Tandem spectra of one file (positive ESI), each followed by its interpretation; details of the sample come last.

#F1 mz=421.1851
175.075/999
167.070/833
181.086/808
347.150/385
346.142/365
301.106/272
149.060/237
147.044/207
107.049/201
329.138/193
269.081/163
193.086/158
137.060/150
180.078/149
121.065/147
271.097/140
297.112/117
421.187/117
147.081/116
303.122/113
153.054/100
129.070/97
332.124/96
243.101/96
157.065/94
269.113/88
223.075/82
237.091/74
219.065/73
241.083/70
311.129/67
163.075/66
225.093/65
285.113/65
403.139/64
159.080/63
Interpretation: Likely formula C22H28O8 ([M+H]+, ion C22H29O8+). RT 151 s.

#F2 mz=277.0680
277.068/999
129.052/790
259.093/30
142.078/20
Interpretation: [M+Na]+ of C12H14O6; best candidate, uncertain: 2-[2-(2-hydroxyethoxy)ethoxycarbonyl]benzoic acid, O=C(O)c1ccccc1C(=O)OCCOCCO. Class: Benzene and substituted derivatives. RT 150 s.
Possible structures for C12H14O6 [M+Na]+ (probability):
- 2-[2-(2-hydroxyethoxy)ethoxycarbonyl]benzoic acid, O=C(O)c1ccccc1C(=O)OCCOCCO 56%
- something else 44%

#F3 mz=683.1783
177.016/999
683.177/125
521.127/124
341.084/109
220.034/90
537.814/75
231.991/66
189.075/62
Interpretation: Mass differences fit C6H10O5 to 521.127. Likely formula C28H36O18 ([M+Na]+, ion C28H36NaO18+). Class: Tannins. RT 149 s.
Possible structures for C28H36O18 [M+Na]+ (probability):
- COc1cc(C(=O)OCC2OC(Oc3cc(O)c(OC4OC(CO)C(O)C(O)C4O)c(OC)c3)C(O)C(O)C2O)cc(OC)c1O (in silico) 14%
- COc1cc(C(=O)OCC2OC(Oc3c(O)cc(OC4OC(CO)C(O)C(O)C4O)cc3OC)C(O)C(O)C2O)cc(OC)c1O (in silico) 3%
- something else 83%

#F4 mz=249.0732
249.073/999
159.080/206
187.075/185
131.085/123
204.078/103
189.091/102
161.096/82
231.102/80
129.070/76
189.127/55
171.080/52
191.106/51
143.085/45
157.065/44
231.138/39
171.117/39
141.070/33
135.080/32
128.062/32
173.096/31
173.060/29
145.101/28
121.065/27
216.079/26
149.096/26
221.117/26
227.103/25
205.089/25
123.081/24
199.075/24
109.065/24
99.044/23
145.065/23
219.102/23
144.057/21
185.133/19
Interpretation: Best ion formula, uncertain: C11H14NaO5+. Another ion of the same compound would help confirm this. RT 152 s.

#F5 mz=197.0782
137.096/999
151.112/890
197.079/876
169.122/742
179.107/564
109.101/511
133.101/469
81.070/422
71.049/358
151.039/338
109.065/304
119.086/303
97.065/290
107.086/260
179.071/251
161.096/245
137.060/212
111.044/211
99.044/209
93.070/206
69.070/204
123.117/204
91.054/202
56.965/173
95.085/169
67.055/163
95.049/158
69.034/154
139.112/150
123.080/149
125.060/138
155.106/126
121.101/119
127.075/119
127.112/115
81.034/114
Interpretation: Best ion formula, uncertain: C8H14NaO4+. RT 150 s.

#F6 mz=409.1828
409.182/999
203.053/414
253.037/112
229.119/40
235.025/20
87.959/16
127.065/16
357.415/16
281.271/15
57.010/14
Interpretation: Assigned ions: 229.119 C13H18NaO2+, 203.053 C6H12NaO6+. Best ion formula, uncertain: C19H30NaO8+. RT 149 s.

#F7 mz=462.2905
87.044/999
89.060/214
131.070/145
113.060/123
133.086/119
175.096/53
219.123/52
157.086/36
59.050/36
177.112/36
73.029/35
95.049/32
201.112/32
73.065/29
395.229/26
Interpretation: Likely formula C19H40O11 ([M+NH4]+, ion C19H44NO11+). RT 151 s.
Possible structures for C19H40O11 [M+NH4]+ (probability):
- COC(O)COCCOCCOCCOCCOCCOCCOCCOCCO 18%
- OCCOCCOCCOCCOCCOCCOCCOCCOCCOCO 5%
- something else 77%

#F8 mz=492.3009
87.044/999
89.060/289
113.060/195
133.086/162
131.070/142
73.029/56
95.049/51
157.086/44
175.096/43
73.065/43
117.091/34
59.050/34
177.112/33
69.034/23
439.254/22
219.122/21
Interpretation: Tentatively OCCOCCOCCOCCOCCOOCCOCCOCCOCCOCCO or a related isomer (C20H42O12, [M+NH4]+). Class: Organooxygen compounds. RT 148 s.
Possible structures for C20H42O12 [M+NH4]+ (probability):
- OCCOCCOCCOCCOCCOOCCOCCOCCOCCOCCO 20%
- something else 80%

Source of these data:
Organism: Homo sapiens
Mass spectrometer: Q Exactive
Preparation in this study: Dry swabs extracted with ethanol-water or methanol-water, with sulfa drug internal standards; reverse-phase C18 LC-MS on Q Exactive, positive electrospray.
Run details: extract: ethanol-water (1:1); material: nasal cavity swab; clinical group: Staphylococcus aureus device infection; treatment: bacteriophage therapy with antibiotics; time: day 1; method: C18 reverse phase, positive ESI, Q Exactive
Dataset: Bacteriophage
